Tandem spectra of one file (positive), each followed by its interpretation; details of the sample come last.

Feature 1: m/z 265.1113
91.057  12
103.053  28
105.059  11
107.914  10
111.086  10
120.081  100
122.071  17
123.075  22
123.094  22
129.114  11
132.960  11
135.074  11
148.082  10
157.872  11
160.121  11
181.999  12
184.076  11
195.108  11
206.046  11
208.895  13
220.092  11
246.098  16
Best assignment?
Tentative composition C12H17N4OS+. Observed at 87 s.

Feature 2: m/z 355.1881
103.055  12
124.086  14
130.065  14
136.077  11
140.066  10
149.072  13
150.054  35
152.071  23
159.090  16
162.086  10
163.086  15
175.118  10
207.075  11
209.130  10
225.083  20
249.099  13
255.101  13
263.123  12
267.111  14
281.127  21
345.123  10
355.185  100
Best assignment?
Precursor loses C6H10O4 to 209.130. By mass alone: 136.077 C8H10NO+, 130.065 C9H8N+, 103.055 C8H7+. No confident formula. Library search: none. Observed at 194 s.

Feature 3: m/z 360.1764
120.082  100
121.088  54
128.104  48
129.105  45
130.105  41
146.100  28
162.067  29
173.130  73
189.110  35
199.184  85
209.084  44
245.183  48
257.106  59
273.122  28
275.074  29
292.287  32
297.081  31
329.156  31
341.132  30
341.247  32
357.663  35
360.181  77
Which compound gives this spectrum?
By mass alone: 120.082 C8H10N+. No confident formula. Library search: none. Observed at 251 s.

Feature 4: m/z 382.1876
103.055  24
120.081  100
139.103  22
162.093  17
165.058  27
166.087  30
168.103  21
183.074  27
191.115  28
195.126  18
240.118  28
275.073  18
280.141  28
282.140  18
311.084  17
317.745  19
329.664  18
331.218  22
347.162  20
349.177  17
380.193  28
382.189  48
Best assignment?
By mass alone: 120.081 C8H10N+, 103.055 C8H7+. No confident formula. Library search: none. Observed at 258 s.

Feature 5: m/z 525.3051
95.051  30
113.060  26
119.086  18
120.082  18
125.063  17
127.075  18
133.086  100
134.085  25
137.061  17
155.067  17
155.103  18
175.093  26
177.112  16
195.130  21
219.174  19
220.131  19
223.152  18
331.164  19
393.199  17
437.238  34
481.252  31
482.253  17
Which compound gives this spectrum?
By mass alone: 120.082 C8H10N+, 119.086 C9H11+. No confident formula. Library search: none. Observed at 315 s.

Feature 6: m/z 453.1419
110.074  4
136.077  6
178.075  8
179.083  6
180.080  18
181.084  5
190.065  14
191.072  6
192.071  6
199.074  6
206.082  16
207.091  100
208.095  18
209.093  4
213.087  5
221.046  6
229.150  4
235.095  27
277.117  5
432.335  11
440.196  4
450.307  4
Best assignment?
Likely formula C22H21ClN6O3 ([M+H]+, ion C22H22ClN6O3+). Observed at 328 s.

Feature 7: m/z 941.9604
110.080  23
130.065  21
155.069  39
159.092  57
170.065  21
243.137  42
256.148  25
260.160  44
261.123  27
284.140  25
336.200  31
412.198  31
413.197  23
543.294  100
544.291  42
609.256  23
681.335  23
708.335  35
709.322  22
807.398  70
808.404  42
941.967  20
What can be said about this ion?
By mass alone: 159.092 C10H11N2+, 130.065 C9H8N+. No confident formula. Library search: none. Observed at 343 s.

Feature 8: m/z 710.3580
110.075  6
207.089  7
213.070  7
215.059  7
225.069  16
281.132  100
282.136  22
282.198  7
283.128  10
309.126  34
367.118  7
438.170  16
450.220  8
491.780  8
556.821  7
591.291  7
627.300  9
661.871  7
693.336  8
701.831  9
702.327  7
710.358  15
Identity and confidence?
Tentative formulas, best first: C32H56NO16+ (74% of fragment height). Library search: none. Observed at 386 s.

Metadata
Species: Homo sapiens
MS platform: maXis
Study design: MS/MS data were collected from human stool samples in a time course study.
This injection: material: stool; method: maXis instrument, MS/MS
Dataset: Human Stool Study from Human Stool
Accession: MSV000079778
